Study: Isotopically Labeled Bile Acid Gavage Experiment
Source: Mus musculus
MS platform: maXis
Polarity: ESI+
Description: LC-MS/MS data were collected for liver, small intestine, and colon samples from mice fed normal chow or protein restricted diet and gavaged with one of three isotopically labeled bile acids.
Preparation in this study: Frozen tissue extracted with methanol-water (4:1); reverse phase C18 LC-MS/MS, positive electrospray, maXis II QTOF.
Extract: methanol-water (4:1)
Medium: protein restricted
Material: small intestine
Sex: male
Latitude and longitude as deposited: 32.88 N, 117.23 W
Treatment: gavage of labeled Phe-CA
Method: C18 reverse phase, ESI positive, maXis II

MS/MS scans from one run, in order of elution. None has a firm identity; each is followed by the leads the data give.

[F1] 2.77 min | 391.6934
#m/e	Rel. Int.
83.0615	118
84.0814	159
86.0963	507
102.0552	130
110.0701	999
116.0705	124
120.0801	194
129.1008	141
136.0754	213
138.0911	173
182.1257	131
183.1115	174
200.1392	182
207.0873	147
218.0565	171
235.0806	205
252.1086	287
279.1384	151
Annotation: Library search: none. Formula: undetermined. Low-mass fragments fit 138.0911 C8H12NO+, 136.0754 C8H10NO+, 120.0801 C8H10N+, 116.0705 C5H10NO2+, 102.0552 C4H8NO2+, 86.0963 C5H12N+. Commonly read as 136.0754 (tyrosine immonium), 120.0801 (phenylalanine immonium), 86.0963 (leucine or isoleucine immonium), though other structures fit.

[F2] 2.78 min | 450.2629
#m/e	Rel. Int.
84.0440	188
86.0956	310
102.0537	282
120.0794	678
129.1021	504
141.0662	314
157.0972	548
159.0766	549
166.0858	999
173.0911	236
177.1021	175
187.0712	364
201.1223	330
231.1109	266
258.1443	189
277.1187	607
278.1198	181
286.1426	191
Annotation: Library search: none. Formula: undetermined. Low-mass fragments fit 173.0911 C7H13N2O3+, 129.1021 C6H13N2O+, 86.0956 C5H12N+, 84.0440 C4H6NO+. Commonly read as 86.0956 (leucine or isoleucine immonium), 84.0440 (glutamate or glutamine fragment), though other structures fit.

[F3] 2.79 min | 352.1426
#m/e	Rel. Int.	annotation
88.0406	70
93.0701	82	C7H9+
110.0716	85
120.0108	999	C3H6NO2S+
120.0803	140	C8H10N+
131.0855	137	C10H11+
149.0954	206	C10H13O+
177.0927	99
181.0657	77
186.0211	92	C7H8NO3S+
224.1101	111	C12H18NOS+
242.1211	76	C12H20NO2S+
243.1082	88
252.1032	300
270.1115	108
271.0988	93	C13H19O4S+ (loss of CH7NO3)
288.1265	77	C13H22NO4S+ (loss of CH2O2 + H2O)
298.1095	129	C14H20NO4S+ (loss of 3 H2O)
Annotation: Likely formula C14H25NO7S ([M+H]+, ion C14H26NO7S+). (p = 0.78)

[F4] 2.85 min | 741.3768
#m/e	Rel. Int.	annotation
183.1486	357	C10H19N2O+
211.1437	145	C11H19N2O2+
213.0868	155
230.1117	295	C7H14N6O3+•
231.0964	356	C9H15N2O5+
302.1353	266	C13H16N7O2+
325.1857	999
326.1894	204
399.1879	169
440.2516	756
441.2537	282
511.2864	178
512.2721	236
581.2929	155
609.2897	284
626.3148	526
627.3132	256	C31H43N6O8+
741.3752	366	C32H53N8O12+ precursor
Annotation: Best ion formula, uncertain: C32H53N8O12+. (p = 0.70)

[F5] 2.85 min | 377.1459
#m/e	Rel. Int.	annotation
84.0792	89
110.0721	125
120.0806	103	C8H10N+
129.1019	144	C6H13N2O+
159.0902	67	C10H11N2+
160.0895	59
171.1160	82	C13H15+
172.0858	243	C10H10N3+
175.0891	67
185.0913	60	C8H13N2O3+
198.0659	133	C11H8N3O+
212.9156	63
216.0768	113	C11H10N3O2+
226.1175	68	C10H16N3O3+
243.0878	999
244.0883	116
245.0874	63	C8H13N4O5+
377.1422	397	C17H21N4O6+ precursor
Annotation: Tentatively Riboflavin, Cc1cc2nc3c(=O)[nH]c(=O)nc-3n(CC(O)C(O)C(O)CO)c2cc1C (C17H20N4O6, [M+H]+). Likely class: Pteridines and derivatives. (p = 0.58).
Candidates for C17H20N4O6 [M+H]+, with the chance of each: Riboflavin, Cc1cc2nc3c(=O)[nH]c(=O)nc-3n(CC(O)C(O)C(O)CO)c2cc1C: 0.58 | Cc1ccc2c(nc3c(=O)[nH]c(=O)nc-3n2CC(O)C(O)C(O)CO)c1C: 0.09 | none of these: 0.33

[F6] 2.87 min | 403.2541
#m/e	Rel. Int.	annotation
86.0960	520	C5H12N+
110.0706	219	C5H8N3+
120.0795	183	C8H10N+
129.1012	999	C6H13N2O+
132.1021	139	C6H14NO2+
143.1171	519	C7H15N2O+
157.0974	131	C7H13N2O2+
171.1102	148
173.0917	105	C7H13N2O3+
173.1268	240
175.1225	111	C11H15N2+
183.1180	95
187.1070	205	C8H15N2O3+
187.1442	167	C9H19N2O2+
197.1277	122	C10H17N2O2+
201.1242	113
229.1123	107
304.1335	100
Annotation: Likely formula C18H34N4O6 ([M+H]+, ion C18H35N4O6+). This scan alone may not settle the call. (p = 0.70)

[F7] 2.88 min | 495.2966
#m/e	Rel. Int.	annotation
86.0953	108	C5H12N+
100.0755	130	C5H10NO+
110.0737	122
112.1124	122	C7H14N+
120.0793	186
129.1012	78	C6H13N2O+
136.0740	80	C6H8N4+•
155.1176	156	C8H15N2O+
173.1292	73
225.0888	109	C13H11N3O+•
251.1508	64	C14H21NO3+•
271.1010	81
421.2151	172
452.2491	106
466.2729	350
467.2743	123
478.2677	179	C28H36N3O4+ (loss of NH3)
495.2970	999	C28H39N4O4+ precursor
Annotation: Likely formula C28H38N4O4 ([M+H]+, ion C28H39N4O4+). This scan alone may not settle the call. (p = 0.88).
Candidates for C28H38N4O4 [M+H]+, with the chance of each: O=C1CC2NCCCNCCCCN(CCCN1)C(=O)CCc1ccc(O)c(c1)Oc1ccc2cc1 (in silico): 0.11 | O=C1CC2NCCCNCCCCN(CCCN1)C(=O)C(Cc1ccc(O)cc1)c1cc2ccc1O (in silico): 0.03 | none of these: 0.86

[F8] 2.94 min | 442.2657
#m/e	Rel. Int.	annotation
84.0809	161	C5H10N+
86.0961	490	C5H12N+
127.0840	193
129.1010	480	C6H13N2O+
141.1018	375	C7H13N2O+
143.1178	203	C7H15N2O+
155.0818	125	C7H11N2O2+
169.0970	419	C8H13N2O2+
175.1185	293	C6H15N4O2+
185.0558	125	C7H9N2O4+
186.1224	599	C8H16N3O2+
195.0363	142
200.1365	137
215.1388	395	C10H19N2O3+
229.1533	999	C11H21N2O3+
230.1558	148
298.1422	136	C18H20NO3+
439.2672	135
Annotation: Best ion formula, uncertain: C20H36N5O6+. (p = 0.52)

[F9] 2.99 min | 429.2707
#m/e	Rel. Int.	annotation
86.0964	699	C5H12N+
102.0554	111	C4H8NO2+
110.0688	124
116.0703	390	C5H10NO2+
129.1017	298	C6H13N2O+
130.0854	100	C6H12NO2+
169.1353	100
171.1131	126	C8H15N2O2+
172.0687	96
173.1281	999	C8H17N2O2+
174.1346	120
183.1149	103
187.1437	98	C9H19N2O2+
201.1230	702	C9H17N2O3+
212.1033	106	C11H16O4+•
215.1405	126	C13H17N3+•
229.1198	126	C13H15N3O+•
229.1539	400	C11H21N2O3+
Annotation: Best ion formula, uncertain: C20H37N4O6+. (p = 0.90)

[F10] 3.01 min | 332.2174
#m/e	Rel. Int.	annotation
86.0966	660	C5H12N+
102.0371	129
110.0704	111	C5H8N3+
112.1117	55	C7H14N+
120.0791	163
128.1068	320	C7H14NO+
129.1041	63
131.0641	65
142.0154	49
149.0596	50	C9H9O2+
173.0738	115
173.1278	999	C8H17N2O2+
174.1290	124
207.1166	54
211.0634	156
229.0750	158
229.1542	58	C11H21N2O3+
247.0844	237
Annotation: Best ion formula, uncertain: C15H30N3O5+. (p = 0.77).
Candidates for C15H29N3O5 [M+H]+, with the chance of each: Ser-Ile-Ile, CCC(C)C(NC(=O)C(NC(=O)C(N)CO)C(C)CC)C(=O)O: 0.20 | Ser-Ile-Leu, CCC(C)C(NC(=O)C(N)CO)C(=O)NC(CC(C)C)C(=O)O: 0.06 | Leu-Leu-Ser, CC(C)CC(N)C(=O)NC(CC(C)C)C(=O)NC(CO)C(=O)O: 0.06 | Ser-Leu-Ile, CCC(C)C(NC(=O)C(CC(C)C)NC(=O)C(N)CO)C(=O)O: 0.05 | Ser-Leu-Leu, CC(C)CC(NC(=O)C(CC(C)C)NC(=O)C(N)CO)C(=O)O: 0.05 | none of these: 0.58

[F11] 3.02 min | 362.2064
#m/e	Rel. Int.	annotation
84.0790	104
100.0754	123	C5H10NO+
116.0695	388	C5H10NO2+
120.0805	999	C8H10N+
121.0828	98
129.1025	285	C6H13N2O+
132.0835	96
146.0595	185	C9H8NO+
159.0906	211	C10H11N2+
169.1309	160
188.0697	228	C11H10NO2+
201.1376	272	C13H17N2+
202.1237	97
230.1190	127
247.0803	99
247.1421	485
248.1472	143
255.0904	108
Annotation: [M+H]+ of C19H27N3O4; a weak lead is Val-Phe-Pro, CC(C)C(N)C(=O)NC(Cc1ccccc1)C(=O)N1CCCC1C(=O)O or something close to it. Likely class: Carboxylic acids and derivatives. This scan alone may not settle the call. (p = 0.51).
Candidates for C19H27N3O4 [M+H]+, with the chance of each: Val-Phe-Pro, CC(C)C(N)C(=O)NC(Cc1ccccc1)C(=O)N1CCCC1C(=O)O: 0.07 | Phe-Val-Pro, CC(C)C(NC(=O)C(N)Cc1ccccc1)C(=O)N1CCCC1C(=O)O: 0.04 | none of these: 0.89

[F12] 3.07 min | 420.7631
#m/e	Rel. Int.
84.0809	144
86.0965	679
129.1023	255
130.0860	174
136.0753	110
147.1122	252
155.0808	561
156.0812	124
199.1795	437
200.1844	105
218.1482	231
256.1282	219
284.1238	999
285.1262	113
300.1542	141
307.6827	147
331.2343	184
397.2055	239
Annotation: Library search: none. Formula: undetermined. Low-mass fragments fit 155.0808 C7H11N2O2+, 147.1122 C6H15N2O2+, 136.0753 C8H10NO+, 130.0860 C6H12NO2+, 129.1023 C6H13N2O+, 86.0965 C5H12N+, 84.0809 C5H10N+. Commonly read as 86.0965 (leucine or isoleucine immonium), though other structures fit.

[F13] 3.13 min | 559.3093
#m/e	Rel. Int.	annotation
86.0964	272	C5H12N+
101.0721	110
132.1018	166	C6H14NO2+
141.1010	122	C7H13N2O+
173.1288	163	C8H17N2O2+
183.1127	251	C9H15N2O2+
187.1077	385	C8H15N2O3+
187.1433	182	C9H19N2O2+
200.1385	999	C9H18N3O2+
201.1221	300	C9H17N2O3+
211.1058	147	C8H13N5O2+•
215.1006	126	C7H13N5O3+•
228.1321	538	C8H16N6O2+•
229.1057	114	C11H17O5+
229.1206	130	C13H15N3O+•
326.1378	158
343.1613	490
344.1607	112
Annotation: Likely formula C24H42N6O9 ([M+H]+, ion C24H43N6O9+). (p = 0.87).
Candidates for C24H42N6O9 [M+H]+, with the chance of each: CC(C)CC(NC(=O)C(N)CC(N)=O)C(=O)NC(CC(=O)O)C(=O)NC(C(=O)NC(C(=O)O)C(C)C)C(C)C (in silico): 0.15 | none of these: 0.85

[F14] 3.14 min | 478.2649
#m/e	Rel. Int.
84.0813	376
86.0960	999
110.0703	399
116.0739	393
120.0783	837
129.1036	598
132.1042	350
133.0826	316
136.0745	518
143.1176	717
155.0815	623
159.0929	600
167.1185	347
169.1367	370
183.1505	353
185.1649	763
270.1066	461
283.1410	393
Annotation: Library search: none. Formula: undetermined. Low-mass fragments fit 155.0815 C7H11N2O2+, 143.1176 C7H15N2O+, 110.0703 C5H8N3+, 86.0960 C5H12N+. Commonly read as 110.0703 (histidine immonium), 86.0960 (leucine or isoleucine immonium), though other structures fit.

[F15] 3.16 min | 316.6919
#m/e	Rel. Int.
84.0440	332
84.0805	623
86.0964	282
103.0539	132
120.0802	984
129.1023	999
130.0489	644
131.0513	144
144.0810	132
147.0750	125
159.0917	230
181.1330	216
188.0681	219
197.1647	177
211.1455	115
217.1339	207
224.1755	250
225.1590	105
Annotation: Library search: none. Formula: undetermined. Low-mass fragments fit 103.0539 C8H7+, 86.0964 C5H12N+, 84.0805 C5H10N+, 84.0440 C4H6NO+. Commonly read as 86.0964 (leucine or isoleucine immonium), 84.0805 (lysine or pipecolate immonium), 84.0440 (glutamate or glutamine fragment), though other structures fit.

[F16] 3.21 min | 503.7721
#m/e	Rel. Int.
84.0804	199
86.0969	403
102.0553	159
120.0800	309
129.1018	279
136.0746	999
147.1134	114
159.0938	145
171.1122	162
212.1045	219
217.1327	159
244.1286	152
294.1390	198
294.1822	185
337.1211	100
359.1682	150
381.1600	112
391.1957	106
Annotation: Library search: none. Formula: undetermined. Low-mass fragments fit 171.1122 C8H15N2O2+, 129.1018 C6H13N2O+, 120.0800 C8H10N+, 102.0553 C4H8NO2+, 84.0804 C5H10N+. Commonly read as 120.0800 (phenylalanine immonium), 84.0804 (lysine or pipecolate immonium), though other structures fit.

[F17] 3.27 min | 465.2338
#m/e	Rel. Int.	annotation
86.0962	338	C5H12N+
110.0705	80	C5H8N3+
120.0805	999	C8H10N+
129.1001	182
136.0771	182
141.1028	79	C7H13N2O+
143.1174	247	C7H15N2O+
148.0588	161
157.0984	82
159.0901	127
171.1138	145
183.1514	115
195.1137	136
212.1027	83	C9H14N3O3+
215.1370	147
249.1670	79
295.1278	192	C14H19N2O5+
296.1315	116
Annotation: Best ion formula, uncertain: C22H33N4O7+. (p = 0.80)

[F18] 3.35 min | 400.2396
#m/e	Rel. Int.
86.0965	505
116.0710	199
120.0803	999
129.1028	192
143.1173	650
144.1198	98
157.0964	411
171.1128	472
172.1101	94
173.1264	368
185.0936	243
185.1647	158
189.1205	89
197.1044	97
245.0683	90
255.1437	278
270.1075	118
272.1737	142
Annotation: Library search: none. Formula: undetermined. Low-mass fragments fit 157.0964 C7H13N2O2+, 143.1173 C7H15N2O+, 120.0803 C8H10N+, 86.0965 C5H12N+. Commonly read as 120.0803 (phenylalanine immonium), 86.0965 (leucine or isoleucine immonium), though other structures fit.

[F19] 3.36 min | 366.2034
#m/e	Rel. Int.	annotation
86.0966	165	C5H12N+
87.0544	62	C3H7N2O+
87.0999	34
98.0929	32
112.0756	43	C6H10NO+
120.0806	301	C8H10N+
128.1070	52	C7H14NO+
129.1038	48
140.0744	43
143.1153	41
146.0617	32
166.0862	82	C9H12NO2+
173.0985	45
173.1279	999	C8H17N2O2+
174.1311	87
207.1035	33
209.0784	50
225.0190	36
Annotation: [M+H]+ of C18H27N3O5; a weak lead is Ser-Leu-Phe, CC(C)CC(NC(=O)C(N)CO)C(=O)NC(Cc1ccccc1)C(=O)O or something close to it. Likely class: Polypeptides. (p = 0.52).
Candidates for C18H27N3O5 [M+H]+, with the chance of each: Ser-Leu-Phe, CC(C)CC(NC(=O)C(N)CO)C(=O)NC(Cc1ccccc1)C(=O)O: 0.26 | Ser-Ile-Phe, CCC(C)C(NC(=O)C(N)CO)C(=O)NC(Cc1ccccc1)C(=O)O: 0.07 | none of these: 0.67

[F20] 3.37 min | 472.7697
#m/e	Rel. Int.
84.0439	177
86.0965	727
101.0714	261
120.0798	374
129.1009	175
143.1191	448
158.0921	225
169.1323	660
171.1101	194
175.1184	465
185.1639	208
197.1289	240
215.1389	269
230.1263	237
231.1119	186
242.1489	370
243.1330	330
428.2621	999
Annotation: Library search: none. Formula: undetermined. Low-mass fragments fit 158.0921 C6H12N3O2+, 120.0798 C8H10N+, 86.0965 C5H12N+, 84.0439 C4H6NO+. Commonly read as 120.0798 (phenylalanine immonium), 86.0965 (leucine or isoleucine immonium), 84.0439 (glutamate or glutamine fragment), though other structures fit.

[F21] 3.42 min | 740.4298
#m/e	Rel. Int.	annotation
86.0965	89	C5H12N+
129.1017	69	C6H13N2O+
147.0754	144	C5H11N2O3+
212.1023	422	C9H14N3O3+
228.1332	110	C10H18N3O3+
260.1592	192	C11H22N3O4+
297.1902	71
325.1885	331
326.1831	80	C15H20N9+
415.2169	257
416.2237	68
454.2303	127	C22H34N2O8+•
464.2476	74
471.2566	999
472.2614	206
584.3370	117	C26H46N7O8+
594.3602	137
740.4291	99	C33H58N9O10+ precursor
Annotation: Likely formula C33H57N9O10 ([M+H]+, ion C33H58N9O10+). Likely class: Polypeptides. (p = 0.84)

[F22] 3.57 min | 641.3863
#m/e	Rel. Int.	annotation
86.0950	81
120.0823	75
155.0816	210	C7H11N2O2+
187.0710	117	C7H11N2O4+
199.1795	116	C11H23N2O+
201.1082	87	C6H13N6O2+
215.1367	111
227.1755	90	C12H23N2O2+
229.1003	72	C18H13+
261.1468	79	C16H21O3+
272.1628	73	C17H22NO2+
284.1249	497
397.2105	79
415.2190	999
416.2208	252
453.1137	124
471.1261	96
639.3182	95
Annotation: Likely formula C30H52N6O9 ([M+H]+, ion C30H53N6O9+). (p = 0.87)

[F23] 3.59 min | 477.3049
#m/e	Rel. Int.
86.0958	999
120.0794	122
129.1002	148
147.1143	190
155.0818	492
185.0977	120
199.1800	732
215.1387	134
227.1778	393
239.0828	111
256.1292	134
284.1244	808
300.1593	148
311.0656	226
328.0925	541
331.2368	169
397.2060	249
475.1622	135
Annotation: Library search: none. Formula: undetermined. Low-mass fragments fit 86.0958 C5H12N+. Commonly read as 86.0958 (leucine or isoleucine immonium), though other structures fit.

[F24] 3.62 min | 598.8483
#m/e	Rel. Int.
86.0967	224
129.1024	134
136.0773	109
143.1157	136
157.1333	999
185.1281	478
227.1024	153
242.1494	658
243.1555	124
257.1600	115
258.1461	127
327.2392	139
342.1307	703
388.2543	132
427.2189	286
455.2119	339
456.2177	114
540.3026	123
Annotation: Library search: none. Formula: undetermined. Low-mass fragments fit 157.1333 C8H17N2O+, 129.1024 C6H13N2O+, 86.0967 C5H12N+. Commonly read as 86.0967 (leucine or isoleucine immonium), though other structures fit.

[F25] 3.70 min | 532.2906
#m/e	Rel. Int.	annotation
86.0967	164	C5H12N+
126.0215	651	C2H8NO3S+
159.0913	123
208.0635	613	C7H14NO4S+
211.1475	251	C16H19+
229.1584	132	C16H21O+
241.1581	132	C17H21O+
253.1924	116
335.2377	999
336.2405	251
353.2471	938	C24H33O2+
354.2513	252
460.2495	558	C26H38NO4S+ (loss of H8O4)
461.2573	141
478.2619	702	C26H40NO5S+ (loss of 3 H2O)
479.2682	136
496.2709	181	C26H42NO6S+ (loss of 2 H2O)
497.2753	115
Annotation: Likely formula C26H45NO8S ([M+H]+, ion C26H46NO8S+). Likely class: Steroids and steroid derivatives. (p = 0.97)
